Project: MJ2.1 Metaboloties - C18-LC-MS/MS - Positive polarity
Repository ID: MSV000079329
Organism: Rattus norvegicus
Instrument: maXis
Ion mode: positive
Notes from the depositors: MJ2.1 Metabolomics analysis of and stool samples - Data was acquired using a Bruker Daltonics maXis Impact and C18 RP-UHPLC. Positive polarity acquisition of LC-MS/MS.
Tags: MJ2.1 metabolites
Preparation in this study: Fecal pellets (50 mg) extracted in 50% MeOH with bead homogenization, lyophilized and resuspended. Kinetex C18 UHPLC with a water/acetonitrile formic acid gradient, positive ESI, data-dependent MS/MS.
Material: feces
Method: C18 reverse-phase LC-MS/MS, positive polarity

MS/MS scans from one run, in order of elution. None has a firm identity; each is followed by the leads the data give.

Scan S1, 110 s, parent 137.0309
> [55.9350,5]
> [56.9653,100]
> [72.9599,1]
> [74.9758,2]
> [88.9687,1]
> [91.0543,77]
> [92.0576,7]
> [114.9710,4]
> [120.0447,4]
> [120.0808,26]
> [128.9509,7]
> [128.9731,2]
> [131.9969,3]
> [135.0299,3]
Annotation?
By mass alone: 91.0543 C7H7+.

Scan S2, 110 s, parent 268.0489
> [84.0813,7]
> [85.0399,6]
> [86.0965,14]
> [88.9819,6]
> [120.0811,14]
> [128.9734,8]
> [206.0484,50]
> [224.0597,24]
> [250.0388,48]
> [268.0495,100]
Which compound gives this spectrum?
Ion formula probably C5H16N3NaO4PS+.
Peak formulas, by exact mass: 268.0495 = precursor | 250.0388 = C5H14N3NaO3PS+ loss of H2O | 86.0965 = C5H12N+ loss of H4N2NaO4PS | 85.0399 = C3H5N2O+ loss of C2H11NNaO3PS | 84.0813 = C5H10N+ loss of H6N2NaO4PS

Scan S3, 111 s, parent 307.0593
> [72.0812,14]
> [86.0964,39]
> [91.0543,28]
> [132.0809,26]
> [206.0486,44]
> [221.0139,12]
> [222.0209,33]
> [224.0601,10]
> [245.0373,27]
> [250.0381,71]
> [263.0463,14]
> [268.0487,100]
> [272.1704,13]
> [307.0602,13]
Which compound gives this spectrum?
Ranked ion formulas (unconfirmed): C10H15N2O7S+ (score 0.52, explains 72%). Top candidate: [M+H]+ of C10H14N2O7S. If C10H15N2O7S+: assigned ions: 268.0487 C8H14NO7S+, 250.0381 C8H12NO6S+, 206.0486 C7H12NO4S+, 132.0809 C9H10N+, 91.0543 C7H7+, 86.0964 C5H12N+, 72.0812 C4H10N+.
